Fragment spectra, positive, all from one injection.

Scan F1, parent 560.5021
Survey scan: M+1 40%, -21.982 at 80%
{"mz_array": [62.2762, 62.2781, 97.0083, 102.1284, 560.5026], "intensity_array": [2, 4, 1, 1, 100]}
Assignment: The ion is C34H67NNaO3+. Another ion of the same compound would help confirm this. Retention 11.4 min. Collision energy 27.5.

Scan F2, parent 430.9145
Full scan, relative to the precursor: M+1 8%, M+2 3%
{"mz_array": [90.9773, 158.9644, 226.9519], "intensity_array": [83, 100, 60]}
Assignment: Probably not a sample metabolite as such: salt cluster ion, C6H6O12Na7+. Retention 11.5 min. Collision energy 27.5.

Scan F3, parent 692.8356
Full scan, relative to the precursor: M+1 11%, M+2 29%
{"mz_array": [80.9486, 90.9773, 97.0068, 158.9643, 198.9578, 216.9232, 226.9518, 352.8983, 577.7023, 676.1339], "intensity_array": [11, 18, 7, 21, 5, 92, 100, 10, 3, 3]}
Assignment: Likely inorganic or metal-containing ion. Retention 11.4 min. Collision energy 27.5.

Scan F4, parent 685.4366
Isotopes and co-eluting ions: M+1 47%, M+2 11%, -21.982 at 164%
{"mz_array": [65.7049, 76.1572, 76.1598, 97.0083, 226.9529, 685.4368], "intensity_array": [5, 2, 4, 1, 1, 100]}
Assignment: The ion is C42H63NaO4P+. Another ion of the same compound would help confirm this. Retention 11.4 min. Collision energy 27.5.

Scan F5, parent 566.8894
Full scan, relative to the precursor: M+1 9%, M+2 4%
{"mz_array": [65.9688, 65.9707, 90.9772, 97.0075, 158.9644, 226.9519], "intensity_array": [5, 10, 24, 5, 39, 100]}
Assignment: Likely inorganic or metal-containing ion. Retention 11.3 min. Collision energy 27.5.

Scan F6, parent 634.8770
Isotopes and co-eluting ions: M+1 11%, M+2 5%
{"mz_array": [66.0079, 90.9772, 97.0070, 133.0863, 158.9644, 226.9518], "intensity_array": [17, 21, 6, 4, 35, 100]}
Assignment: Likely inorganic or metal-containing ion. Retention 11.3 min. Collision energy 27.5.

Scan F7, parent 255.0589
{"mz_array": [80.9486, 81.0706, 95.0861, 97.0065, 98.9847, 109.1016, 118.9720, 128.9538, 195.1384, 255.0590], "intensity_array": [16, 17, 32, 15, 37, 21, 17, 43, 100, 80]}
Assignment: Unknown. The spectrum may be mixed. Retention 11.4 min. Collision energy 27.5.

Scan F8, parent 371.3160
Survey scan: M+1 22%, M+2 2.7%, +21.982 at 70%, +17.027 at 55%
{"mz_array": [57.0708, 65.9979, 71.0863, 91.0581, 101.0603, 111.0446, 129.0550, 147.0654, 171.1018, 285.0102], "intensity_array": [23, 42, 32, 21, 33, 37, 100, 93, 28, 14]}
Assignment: Tentatively Di(2-ethylhexyl) adipate, CCCCC(CC)COC(=O)CCCCC(=O)OCC(CC)CCCC (C22H42O4, [M+H]+). Class: Fatty Acyls. Retention 11.3 min. Collision energy 27.5.
Fragment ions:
171.1018: C9H15O3+
147.0654: C6H11O4+
129.0550: C6H9O3+
111.0446: C6H7O2+
101.0603: C5H9O2+
71.0863: C5H11+
57.0708: C4H9+
Structure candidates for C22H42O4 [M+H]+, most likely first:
Di(2-ethylhexyl) adipate, CCCCC(CC)COC(=O)CCCCC(=O)OCC(CC)CCCC (0.66)
Dioctyl adipate, CCCCCCCCOC(=O)CCCCC(=O)OCCCCCCCC (0.08)
not listed (0.26)

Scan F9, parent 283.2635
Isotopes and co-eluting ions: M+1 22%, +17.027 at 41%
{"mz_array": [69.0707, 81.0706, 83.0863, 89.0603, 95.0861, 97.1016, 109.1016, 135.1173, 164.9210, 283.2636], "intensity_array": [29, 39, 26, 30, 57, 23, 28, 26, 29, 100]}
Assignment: Ion C18H35O2+, likely [M+H]+ of C18H34O2; structure open. Retention 11.4 min. Collision energy 27.5.
Fragment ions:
283.2636: precursor
135.1173: C10H15+ (C8H20O2 lost)
109.1016: C8H13+ (C10H22O2 lost)
97.1016: C7H13+ (C11H22O2 lost)
95.0861: C7H11+ (C11H24O2 lost)
83.0863: C6H11+
81.0706: C6H9+
69.0707: C5H9+

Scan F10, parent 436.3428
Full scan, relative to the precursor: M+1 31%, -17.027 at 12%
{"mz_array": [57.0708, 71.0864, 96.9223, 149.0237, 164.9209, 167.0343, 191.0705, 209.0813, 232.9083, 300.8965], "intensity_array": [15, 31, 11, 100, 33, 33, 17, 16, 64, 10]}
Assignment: Tentatively Diisononyl phthalate, CC(C)CCCCCCOC(=O)c1ccccc1C(=O)OCCCCCCC(C)C or a related isomer (C26H42O4, [M+NH4]+). Class: Benzene and substituted derivatives. Retention 11.4 min. Collision energy 27.5.
Fragment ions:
209.0813: C11H13O4+
191.0705: C11H11O3+
167.0343: C8H7O4+
149.0237: C8H5O3+
71.0864: C5H11+
57.0708: C4H9+
Structure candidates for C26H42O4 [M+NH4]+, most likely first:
Diisononyl phthalate, CC(C)CCCCCCOC(=O)c1ccccc1C(=O)OCCCCCCC(C)C (0.27)
3-O-pentadecyl 1-O-propyl benzene-1,3-dicarboxylate, CCCCCCCCCCCCCCCOC(=O)c1cccc(C(=O)OCCC)c1 (0.03)
Dinonyl phthalate, CCCCCCCCCOC(=O)c1ccccc1C(=O)OCCCCCCCCC (0.03)
Octyl decyl phthalate, CCCCCCCCCCOC(=O)c1ccccc1C(=O)OCCCCCCCC (0.03)
not listed (0.64)

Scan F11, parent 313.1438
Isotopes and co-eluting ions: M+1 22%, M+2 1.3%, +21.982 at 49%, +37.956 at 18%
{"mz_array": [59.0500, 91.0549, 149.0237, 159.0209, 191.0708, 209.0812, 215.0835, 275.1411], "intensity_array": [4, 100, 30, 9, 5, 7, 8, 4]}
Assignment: Likely Benzyl butyl phthalate, CCCCOC(=O)c1ccccc1C(=O)OCc1ccccc1 or a close isomer (C19H20O4, [M+H]+). Class: Benzene and substituted derivatives. Retention 11.5 min. Collision energy 27.5.
Fragment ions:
209.0812: C11H13O4+ (C8H8 lost)
191.0708: C11H11O3+ (C8H10O lost)
149.0237: C8H5O3+ (C11H16O lost)
91.0549: C7H7+
Structure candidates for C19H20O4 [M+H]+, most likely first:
Benzyl butyl phthalate, CCCCOC(=O)c1ccccc1C(=O)OCc1ccccc1 (0.83)
not listed (0.17)

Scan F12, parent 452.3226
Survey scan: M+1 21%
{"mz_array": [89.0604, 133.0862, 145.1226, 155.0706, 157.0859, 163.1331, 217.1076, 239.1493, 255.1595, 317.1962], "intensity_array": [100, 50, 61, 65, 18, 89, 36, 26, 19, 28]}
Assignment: Likely Bis[2-(2-butoxyethoxy)ethyl] hexandioate, CCCCOCCOCCOC(=O)CCCCC(=O)OCCOCCOCCCC (C22H42O8, [M+NH4]+). Retention 11.3 min. Collision energy 27.5.
Fragment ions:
239.1493: C10H23O6+
217.1076: C10H17O5+
163.1331: C8H19O3+ (*OCCOCCOCCCC)
157.0859: C8H13O3+
155.0706: C8H11O3+
145.1226: C8H17O2+ (*CCOCCOCCCC)
133.0862: C6H13O3+
89.0604: C4H9O2+
Structure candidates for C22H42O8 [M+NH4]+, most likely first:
Bis[2-(2-butoxyethoxy)ethyl] hexandioate, CCCCOCCOCCOC(=O)CCCCC(=O)OCCOCCOCCCC (0.72)
not listed (0.28)

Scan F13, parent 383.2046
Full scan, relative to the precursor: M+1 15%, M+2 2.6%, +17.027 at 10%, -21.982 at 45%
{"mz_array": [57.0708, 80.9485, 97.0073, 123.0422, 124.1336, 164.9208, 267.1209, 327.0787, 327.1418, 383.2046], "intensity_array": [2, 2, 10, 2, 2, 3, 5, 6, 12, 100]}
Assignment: Tentatively Tributyl citrate, CCCCOC(=O)CC(O)(CC(=O)OCCCC)C(=O)OCCCC (C18H32O7, [M+Na]+). Class: Carboxylic acids and derivatives. Retention 11.4 min. Collision energy 27.5.
Fragment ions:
383.2046: precursor
327.1418: C14H24NaO7+ (C4H8 lost)
267.1209: C12H20NaO5+ (C6H12O2 lost)
123.0422: C5H8NaO2+
57.0708: C4H9+
Structure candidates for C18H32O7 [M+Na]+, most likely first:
Tributyl citrate, CCCCOC(=O)CC(O)(CC(=O)OCCCC)C(=O)OCCCC (0.56)
tris(2-methylpropyl) 2-hydroxypropane-1,2,3-tricarboxylate, CC(C)COC(=O)CC(O)(CC(=O)OCC(C)C)C(=O)OCC(C)C (0.07)
not listed (0.37)

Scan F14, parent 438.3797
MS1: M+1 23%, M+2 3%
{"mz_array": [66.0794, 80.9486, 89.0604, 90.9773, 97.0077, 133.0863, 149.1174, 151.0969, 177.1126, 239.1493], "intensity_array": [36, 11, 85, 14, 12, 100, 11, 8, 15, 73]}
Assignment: Ion C23H52NO6+, likely [M+NH4]+ of C23H48O6; structure open. Class: Organooxygen compounds. Retention 11.4 min. Collision energy 27.5.
Fragment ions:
239.1493: C10H23O6+ (C13H29N lost)
151.0969: C6H15O4+
149.1174: C7H17O3+
Structure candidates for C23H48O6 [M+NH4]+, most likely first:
2-[2-[2-[2-(2-tridecoxyethoxy)ethoxy]ethoxy]ethoxy]ethanol, CCCCCCCCCCCCCOCCOCCOCCOCCOCCO (0.13)
CCCCCCCCCCCC(C)OCCOCCOCCOCCOCCO (in silico) (0.08)
CCCCCCCC(CCCCC)OCCOCCOCCOCCOCCO (0.03)
not listed (0.76)

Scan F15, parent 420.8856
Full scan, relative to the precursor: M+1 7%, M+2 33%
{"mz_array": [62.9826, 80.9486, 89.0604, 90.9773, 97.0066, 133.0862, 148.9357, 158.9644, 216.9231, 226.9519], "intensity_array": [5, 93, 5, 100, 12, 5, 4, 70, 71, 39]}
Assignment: Likely inorganic or metal-containing ion. Retention 11.5 min. Collision energy 27.5.

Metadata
Organism or sample type: Homo sapiens
Instrument: Thermo Q Exactive Orbitrap
Study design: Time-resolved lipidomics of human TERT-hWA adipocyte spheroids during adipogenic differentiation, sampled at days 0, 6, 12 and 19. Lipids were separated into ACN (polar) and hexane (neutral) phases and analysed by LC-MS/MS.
Treatment: adipogenic differentiation cocktail
Time: day 0
Material: Adipocyte spheroids
Strain: TERT-hWA
Extract: hexane phase
Method: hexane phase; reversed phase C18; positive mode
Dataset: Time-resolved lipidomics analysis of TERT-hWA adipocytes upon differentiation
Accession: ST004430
